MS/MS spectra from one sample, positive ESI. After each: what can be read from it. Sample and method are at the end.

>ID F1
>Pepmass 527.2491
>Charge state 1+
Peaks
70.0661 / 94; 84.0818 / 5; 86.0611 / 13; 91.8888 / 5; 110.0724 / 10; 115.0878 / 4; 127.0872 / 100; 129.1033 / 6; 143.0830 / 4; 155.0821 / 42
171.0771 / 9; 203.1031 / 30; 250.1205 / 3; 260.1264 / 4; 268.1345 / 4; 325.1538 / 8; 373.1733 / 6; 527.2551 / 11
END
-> Low-mass fragments fit 171.0771 C7H11N2O3+, 155.0821 C7H11N2O2+, 127.0872 C6H11N2O+. RT 60 s.

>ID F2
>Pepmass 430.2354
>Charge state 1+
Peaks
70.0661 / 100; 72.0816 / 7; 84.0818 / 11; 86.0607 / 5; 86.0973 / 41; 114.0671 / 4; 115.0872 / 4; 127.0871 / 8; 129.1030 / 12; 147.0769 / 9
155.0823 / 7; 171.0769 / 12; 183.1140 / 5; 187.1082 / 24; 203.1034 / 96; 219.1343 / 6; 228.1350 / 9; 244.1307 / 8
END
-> Low-mass fragments fit 171.0769 C7H11N2O3+, 155.0823 C7H11N2O2+, 147.0769 C5H11N2O3+, 129.1030 C6H13N2O+, 127.0871 C6H11N2O+. RT 62 s.

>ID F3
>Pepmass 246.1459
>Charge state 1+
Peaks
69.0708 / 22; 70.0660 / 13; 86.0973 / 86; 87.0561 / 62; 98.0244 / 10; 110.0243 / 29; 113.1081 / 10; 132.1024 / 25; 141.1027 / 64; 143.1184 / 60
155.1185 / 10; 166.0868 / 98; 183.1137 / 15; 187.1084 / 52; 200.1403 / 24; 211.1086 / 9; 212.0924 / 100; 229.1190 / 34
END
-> C10H20N3O4+; most likely C10H19N3O4 as [M+H]+. No structure assigned. RT 64 s.
Candidates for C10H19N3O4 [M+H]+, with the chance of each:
Asparaginyl-Isoleucine, CCC(C)C(NC(=O)C(N)CC(N)=O)C(=O)O 0.18
Asn-Leu, CC(C)CC(NC(=O)C(N)CC(N)=O)C(=O)O 0.04
none of these 0.78
Assigned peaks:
69.0708 C5H9+
70.0660 C4H8N+
86.0973 C5H12N+
87.0561 C3H7N2O+
98.0244 C4H4NO2+
110.0243 C5H4NO2+
113.1081 C6H13N2+
132.1024 C6H14NO2+
141.1027 C7H13N2O+
143.1184 C7H15N2O+
155.1185 C8H15N2O+
166.0868 C9H12NO2+
183.1137 C9H15N2O2+
187.1084 C8H15N2O3+
200.1403 C9H18N3O2+
211.1086 C10H15N2O3+
229.1190 C10H17N2O4+

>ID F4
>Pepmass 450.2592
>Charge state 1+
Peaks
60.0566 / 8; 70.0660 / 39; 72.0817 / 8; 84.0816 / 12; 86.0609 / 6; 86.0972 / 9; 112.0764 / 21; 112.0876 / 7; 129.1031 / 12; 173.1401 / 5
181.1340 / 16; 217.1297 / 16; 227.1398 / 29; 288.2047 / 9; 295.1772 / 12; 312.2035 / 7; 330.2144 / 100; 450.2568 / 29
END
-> Best ion formula, uncertain: C18H36N5O8+. RT 76 s.
Assigned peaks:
70.0660 C4H8N+
72.0817 C4H10N+
84.0816 C5H10N+
86.0609 C4H8NO+
86.0972 C5H12N+
112.0764 C6H10NO+
112.0876 C5H10N3+
129.1031 C6H13N2O+
173.1401 C7H17N4O+
181.1340 C10H17N2O+
217.1297 C8H17N4O3+
227.1398 C11H19N2O3+
288.2047 C12H26N5O3+
295.1772 C13H27O7+
330.2144 C14H28N5O4+
450.2568 precursor

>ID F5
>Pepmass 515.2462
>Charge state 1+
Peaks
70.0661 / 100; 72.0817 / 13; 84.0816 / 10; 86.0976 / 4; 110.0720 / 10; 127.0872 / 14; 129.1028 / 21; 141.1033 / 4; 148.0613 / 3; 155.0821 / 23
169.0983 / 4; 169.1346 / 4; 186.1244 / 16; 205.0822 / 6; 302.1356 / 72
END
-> Low-mass fragments fit 155.0821 C7H11N2O2+, 129.1028 C6H13N2O+, 127.0872 C6H11N2O+, 110.0720 C5H8N3+, 84.0816 C5H10N+. RT 78 s.

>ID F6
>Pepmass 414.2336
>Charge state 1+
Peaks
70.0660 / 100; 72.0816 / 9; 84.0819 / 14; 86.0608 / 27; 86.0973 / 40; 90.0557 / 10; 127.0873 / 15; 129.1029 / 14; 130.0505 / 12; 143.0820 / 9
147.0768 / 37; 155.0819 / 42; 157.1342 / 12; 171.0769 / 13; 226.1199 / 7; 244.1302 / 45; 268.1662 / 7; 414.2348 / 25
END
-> Low-mass fragments fit 171.0769 C7H11N2O3+, 157.1342 C8H17N2O+, 155.0819 C7H11N2O2+, 147.0768 C5H11N2O3+, 143.0820 C6H11N2O2+, 130.0505 C5H8NO3+, 129.1029 C6H13N2O+, 127.0873 C6H11N2O+, 90.0557 C3H8NO2+, 86.0973 C5H12N+, 86.0608 C4H8NO+. Often a marker: 86.0973 (leucine or isoleucine immonium); isomers are possible. RT 82 s.

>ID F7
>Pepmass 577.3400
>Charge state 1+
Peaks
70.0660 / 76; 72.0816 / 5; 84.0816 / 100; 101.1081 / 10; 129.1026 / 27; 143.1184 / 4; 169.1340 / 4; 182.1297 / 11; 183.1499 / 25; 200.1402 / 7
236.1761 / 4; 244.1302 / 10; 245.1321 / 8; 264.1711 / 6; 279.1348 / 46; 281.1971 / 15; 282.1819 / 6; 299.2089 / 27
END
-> Low-mass fragments fit 129.1026 C6H13N2O+, 101.1081 C5H13N2+, 84.0816 C5H10N+. Often a marker: 84.0816 (lysine or pipecolate immonium); isomers are possible. RT 90 s.

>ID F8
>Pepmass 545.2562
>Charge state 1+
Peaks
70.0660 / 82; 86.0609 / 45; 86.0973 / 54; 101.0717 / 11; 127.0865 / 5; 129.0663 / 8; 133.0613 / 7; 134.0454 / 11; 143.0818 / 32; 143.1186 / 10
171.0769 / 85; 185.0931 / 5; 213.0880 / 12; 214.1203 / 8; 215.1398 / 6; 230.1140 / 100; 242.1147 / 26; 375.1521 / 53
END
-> C22H37N6O10+; most likely C22H36N6O10 as [M+H]+. No structure assigned. A better scan would help confirm this. RT 90 s.
Assigned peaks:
70.0660 C4H8N+
86.0609 C4H8NO+
86.0973 C5H12N+
101.0717 C4H9N2O+
127.0865 C6H11N2O+
129.0663 C5H9N2O2+
133.0613 C4H9N2O3+
134.0454 C4H8NO4+
143.0818 C6H11N2O2+
143.1186 C7H15N2O+
171.0769 C7H11N2O3+
185.0931 C8H13N2O3+
213.0880 C9H13N2O4+
214.1203 C9H16N3O3+
215.1398 C10H19N2O3+
230.1140 C9H16N3O4+
242.1147 C10H16N3O4+
375.1521 C14H23N4O8+

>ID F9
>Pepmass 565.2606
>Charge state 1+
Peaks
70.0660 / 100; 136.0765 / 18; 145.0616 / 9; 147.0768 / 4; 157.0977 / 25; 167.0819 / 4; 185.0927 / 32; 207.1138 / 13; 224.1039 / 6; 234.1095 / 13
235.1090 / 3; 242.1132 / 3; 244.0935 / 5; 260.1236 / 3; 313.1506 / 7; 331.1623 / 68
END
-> Best ion formula, uncertain: C23H38N6NaO9+. Another ion of the same compound would help confirm this. RT 92 s.
Assigned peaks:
70.0660 C4H8N+
136.0765 C8H10NO+
145.0616 C5H9N2O3+
157.0977 C7H13N2O2+
167.0819 C8H11N2O2+
185.0927 C8H13N2O3+
207.1138 C11H15N2O2+
224.1039 C10H14N3O3+
234.1095 C8H16N3O5+
244.0935 C9H14N3O5+
313.1506 C12H25O9+
331.1623 C13H23N4O6+

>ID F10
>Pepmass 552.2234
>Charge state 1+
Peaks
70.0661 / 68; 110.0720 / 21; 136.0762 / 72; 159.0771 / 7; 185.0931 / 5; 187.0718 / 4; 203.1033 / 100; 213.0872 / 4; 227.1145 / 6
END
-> Low-mass fragments fit 159.0771 C6H11N2O3+, 136.0762 C8H10NO+, 110.0720 C5H8N3+. Often a marker: 136.0762 (tyrosine immonium), 110.0720 (histidine immonium); isomers are possible. RT 94 s.

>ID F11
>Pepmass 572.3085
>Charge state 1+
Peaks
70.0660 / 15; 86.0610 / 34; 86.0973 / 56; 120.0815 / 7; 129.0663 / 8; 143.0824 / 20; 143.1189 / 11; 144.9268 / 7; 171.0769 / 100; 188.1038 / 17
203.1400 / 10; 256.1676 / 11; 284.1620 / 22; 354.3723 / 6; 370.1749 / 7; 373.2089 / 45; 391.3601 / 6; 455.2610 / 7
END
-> Low-mass fragments fit 171.0769 C7H11N2O3+, 143.1189 C7H15N2O+, 143.0824 C6H11N2O2+, 129.0663 C5H9N2O2+, 120.0815 C8H10N+, 86.0973 C5H12N+. Often a marker: 86.0973 (leucine or isoleucine immonium); isomers are possible. RT 98 s.

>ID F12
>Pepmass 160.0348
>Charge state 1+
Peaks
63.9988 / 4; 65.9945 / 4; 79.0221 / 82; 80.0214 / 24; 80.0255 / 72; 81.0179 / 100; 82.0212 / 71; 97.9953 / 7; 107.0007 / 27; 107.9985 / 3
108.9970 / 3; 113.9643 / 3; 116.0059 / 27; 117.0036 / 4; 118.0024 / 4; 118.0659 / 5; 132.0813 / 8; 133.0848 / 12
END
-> Unassigned. RT 103 s.

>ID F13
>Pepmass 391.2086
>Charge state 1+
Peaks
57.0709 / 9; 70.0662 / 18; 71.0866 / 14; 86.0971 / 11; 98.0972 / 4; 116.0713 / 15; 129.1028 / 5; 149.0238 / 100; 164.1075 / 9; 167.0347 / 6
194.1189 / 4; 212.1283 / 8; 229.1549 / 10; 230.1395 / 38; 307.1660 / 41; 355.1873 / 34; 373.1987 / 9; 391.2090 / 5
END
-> C17H31N2O8+; most likely C17H30N2O8 as [M+H]+. No structure assigned. A better scan would help confirm this. RT 117 s.
Candidates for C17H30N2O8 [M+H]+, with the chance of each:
CC(C)CC(NCC(=O)C(O)C(O)C(O)CO)C(=O)N1CCCC1C(=O)O (in silico) 0.13
none of these 0.87
Assigned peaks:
57.0709 C4H9+
70.0662 C4H8N+
71.0866 C5H11+
86.0971 C5H12N+
116.0713 C5H10NO2+
129.1028 C6H13N2O+
149.0238 C8H5O3+
164.1075 C10H14NO+
167.0347 C8H7O4+
194.1189 C11H16NO2+
212.1283 C11H18NO3+
229.1549 C11H21N2O3+
230.1395 C11H20NO4+
307.1660 C16H23N2O4+
355.1873 C17H27N2O6+
373.1987 C17H29N2O7+
391.2090 precursor

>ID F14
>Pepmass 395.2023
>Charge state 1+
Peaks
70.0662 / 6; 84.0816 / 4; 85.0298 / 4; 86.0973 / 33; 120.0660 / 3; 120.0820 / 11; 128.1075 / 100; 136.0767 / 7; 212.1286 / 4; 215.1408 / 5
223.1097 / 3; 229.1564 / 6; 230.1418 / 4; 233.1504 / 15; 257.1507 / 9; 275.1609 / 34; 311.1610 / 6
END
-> Best ion formula, uncertain: C16H31N2O9+. RT 126 s.
Assigned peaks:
70.0662 C4H8N+
86.0973 C5H12N+
120.0820 C8H10N+
128.1075 C7H14NO+
136.0767 C8H10NO+
215.1408 C10H19N2O3+
229.1564 C11H21N2O3+
233.1504 C10H21N2O4+
257.1507 C12H21N2O4+
275.1609 C12H23N2O5+
311.1610 C15H23N2O5+

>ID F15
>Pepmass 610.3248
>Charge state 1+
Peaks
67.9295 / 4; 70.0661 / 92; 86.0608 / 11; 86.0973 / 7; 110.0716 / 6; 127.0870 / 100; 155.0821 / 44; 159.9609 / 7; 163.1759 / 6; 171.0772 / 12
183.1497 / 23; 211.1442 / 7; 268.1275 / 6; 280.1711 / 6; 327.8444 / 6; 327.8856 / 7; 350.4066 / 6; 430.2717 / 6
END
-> Low-mass fragments fit 171.0772 C7H11N2O3+, 155.0821 C7H11N2O2+, 127.0870 C6H11N2O+, 110.0716 C5H8N3+, 86.0608 C4H8NO+. RT 141 s.

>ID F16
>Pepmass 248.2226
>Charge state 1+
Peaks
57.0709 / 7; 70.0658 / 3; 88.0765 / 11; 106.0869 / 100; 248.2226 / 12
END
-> C13H30NO3+; most likely C13H29NO3 as [M+H]+. No structure assigned. RT 144 s.
Assigned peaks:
57.0709 C4H9+
88.0765 C4H10NO+
106.0869 C4H12NO2+
248.2226 precursor

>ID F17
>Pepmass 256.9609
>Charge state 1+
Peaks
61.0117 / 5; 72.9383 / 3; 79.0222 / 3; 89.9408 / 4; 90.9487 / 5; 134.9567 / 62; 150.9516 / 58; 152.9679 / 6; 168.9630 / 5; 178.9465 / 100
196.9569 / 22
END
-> Likely inorganic or metal-containing ion. RT 155 s.

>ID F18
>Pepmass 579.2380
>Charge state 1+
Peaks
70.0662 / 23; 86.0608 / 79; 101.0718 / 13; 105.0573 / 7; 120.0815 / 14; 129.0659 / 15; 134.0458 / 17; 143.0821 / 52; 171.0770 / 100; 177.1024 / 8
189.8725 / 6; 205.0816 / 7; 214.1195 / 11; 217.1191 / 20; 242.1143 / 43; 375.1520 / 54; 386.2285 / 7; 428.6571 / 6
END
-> Low-mass fragments fit 171.0770 C7H11N2O3+, 143.0821 C6H11N2O2+, 129.0659 C5H9N2O2+, 120.0815 C8H10N+, 101.0718 C4H9N2O+, 86.0608 C4H8NO+. RT 160 s.

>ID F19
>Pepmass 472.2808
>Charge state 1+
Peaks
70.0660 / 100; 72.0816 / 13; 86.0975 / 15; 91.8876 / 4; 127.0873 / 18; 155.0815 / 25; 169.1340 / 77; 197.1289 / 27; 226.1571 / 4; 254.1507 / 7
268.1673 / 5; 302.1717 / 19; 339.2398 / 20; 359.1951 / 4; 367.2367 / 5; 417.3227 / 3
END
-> Low-mass fragments fit 169.1340 C9H17N2O+, 127.0873 C6H11N2O+, 72.0816 C4H10N+. RT 178 s.

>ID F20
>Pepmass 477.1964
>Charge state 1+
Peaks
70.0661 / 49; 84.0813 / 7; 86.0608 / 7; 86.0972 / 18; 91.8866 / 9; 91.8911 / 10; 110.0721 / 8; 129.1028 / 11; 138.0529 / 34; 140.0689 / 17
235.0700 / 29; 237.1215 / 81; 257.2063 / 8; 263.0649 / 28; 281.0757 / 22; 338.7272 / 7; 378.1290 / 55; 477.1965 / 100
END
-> C20H30N4NaO8+; most likely C20H30N4O8 as [M+Na]+. No structure assigned. RT 210 s.
Candidates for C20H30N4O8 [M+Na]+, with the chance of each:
CC(C)C(NC(=O)C1CCCN1C(=O)C(CCC(=O)O)NC(=O)C1CCC(=O)N1)C(=O)O (in silico) 0.19
none of these 0.81
Assigned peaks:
70.0661 C4H8N+
84.0813 C5H10N+
86.0608 C4H8NO+
86.0972 C5H12N+
110.0721 C5H8N3+
129.1028 C6H13N2O+
138.0529 C5H9NNaO2+
140.0689 C5H11NNaO2+
235.0700 C9H12N2NaO4+
237.1215 C10H18N2NaO3+
263.0649 C10H12N2NaO5+
281.0757 C10H14N2NaO6+
378.1290 C15H21N3NaO7+
477.1965 precursor

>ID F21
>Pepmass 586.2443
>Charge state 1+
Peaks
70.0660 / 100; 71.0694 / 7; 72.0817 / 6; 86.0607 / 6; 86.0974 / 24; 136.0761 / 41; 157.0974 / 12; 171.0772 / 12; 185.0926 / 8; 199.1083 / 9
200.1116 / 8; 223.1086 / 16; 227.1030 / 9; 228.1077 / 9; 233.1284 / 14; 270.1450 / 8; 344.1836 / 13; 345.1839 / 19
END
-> Low-mass fragments fit 171.0772 C7H11N2O3+, 157.0974 C7H13N2O2+, 136.0761 C8H10NO+, 86.0607 C4H8NO+. Often a marker: 136.0761 (tyrosine immonium); isomers are possible. RT 216 s.

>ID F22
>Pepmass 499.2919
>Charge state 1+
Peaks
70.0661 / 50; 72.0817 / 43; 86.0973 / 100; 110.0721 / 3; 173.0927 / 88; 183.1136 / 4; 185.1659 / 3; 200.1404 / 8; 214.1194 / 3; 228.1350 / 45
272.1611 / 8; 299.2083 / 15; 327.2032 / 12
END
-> Low-mass fragments fit 173.0927 C7H13N2O3+, 86.0973 C5H12N+. Often a marker: 86.0973 (leucine or isoleucine immonium); isomers are possible. RT 224 s.

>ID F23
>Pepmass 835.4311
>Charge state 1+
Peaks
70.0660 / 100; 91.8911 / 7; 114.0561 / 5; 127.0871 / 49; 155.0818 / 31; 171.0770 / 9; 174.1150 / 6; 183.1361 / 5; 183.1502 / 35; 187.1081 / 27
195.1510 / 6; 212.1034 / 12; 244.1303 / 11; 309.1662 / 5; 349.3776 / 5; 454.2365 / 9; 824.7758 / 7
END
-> C37H59N10O12+; most likely C37H58N10O12 as [M+H]+. No structure assigned. RT 226 s.
Assigned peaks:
70.0660 C4H8N+
114.0561 C5H8NO2+
127.0871 C6H11N2O+
155.0818 C7H11N2O2+
171.0770 C7H11N2O3+
183.1361 C7H15N6+
183.1502 C10H19N2O+
187.1081 C8H15N2O3+
212.1034 C9H14N3O3+
244.1303 C10H18N3O4+
309.1662 C12H25N2O7+

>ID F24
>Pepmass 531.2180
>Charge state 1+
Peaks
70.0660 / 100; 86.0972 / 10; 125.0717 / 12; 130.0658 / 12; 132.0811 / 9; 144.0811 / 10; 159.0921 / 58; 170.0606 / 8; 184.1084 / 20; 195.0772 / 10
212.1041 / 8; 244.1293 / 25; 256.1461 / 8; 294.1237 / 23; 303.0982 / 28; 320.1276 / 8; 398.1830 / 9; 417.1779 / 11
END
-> Low-mass fragments fit 159.0921 C10H11N2+, 144.0811 C10H10N+, 132.0811 C9H10N+, 130.0658 C9H8N+, 125.0717 C6H9N2O+, 86.0972 C5H12N+. Often a marker: 159.0921 (tryptophan immonium); isomers are possible. RT 227 s.

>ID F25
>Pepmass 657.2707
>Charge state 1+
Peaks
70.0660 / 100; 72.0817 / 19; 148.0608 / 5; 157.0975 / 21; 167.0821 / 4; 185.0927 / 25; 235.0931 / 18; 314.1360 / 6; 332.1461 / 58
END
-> Low-mass fragments fit 157.0975 C7H13N2O2+, 148.0608 C5H10NO4+. RT 227 s.

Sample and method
Instrument: Q Exactive
Time: 0 h
Run type: medium control
Treatment: chemical mixture added
Extract: methanol-water 1:1
Method: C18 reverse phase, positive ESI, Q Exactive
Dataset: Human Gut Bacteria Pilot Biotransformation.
